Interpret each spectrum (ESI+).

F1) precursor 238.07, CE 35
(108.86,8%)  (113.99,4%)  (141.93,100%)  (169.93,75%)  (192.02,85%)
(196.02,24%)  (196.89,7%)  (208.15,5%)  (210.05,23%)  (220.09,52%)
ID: Tentative composition C11H12NO5+. This spectrum alone may not be enough to confirm it. It comes off at 5.6 min.

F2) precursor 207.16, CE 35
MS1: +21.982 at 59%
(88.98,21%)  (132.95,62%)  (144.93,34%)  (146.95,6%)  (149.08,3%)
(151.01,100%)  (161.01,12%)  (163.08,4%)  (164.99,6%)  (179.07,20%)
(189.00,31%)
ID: Tentative composition C10H23O4+. This spectrum alone may not be enough to confirm it. It comes off at 9.1 min.

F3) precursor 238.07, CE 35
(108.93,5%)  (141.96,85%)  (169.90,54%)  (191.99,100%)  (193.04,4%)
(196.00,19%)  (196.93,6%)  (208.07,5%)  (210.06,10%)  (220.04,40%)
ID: Tentative composition C11H12NO5+. This spectrum alone may not be enough to confirm it. It comes off at 7.9 min.

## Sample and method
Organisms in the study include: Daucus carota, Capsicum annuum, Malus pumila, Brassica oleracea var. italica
Acquired on: LTQ-FT (Thermo Fisher Scientific)
Sample metadata: isolate: KDRI2022_SE62_KP015; tissue: fruit; organism: Fragaria x ananassa
Study: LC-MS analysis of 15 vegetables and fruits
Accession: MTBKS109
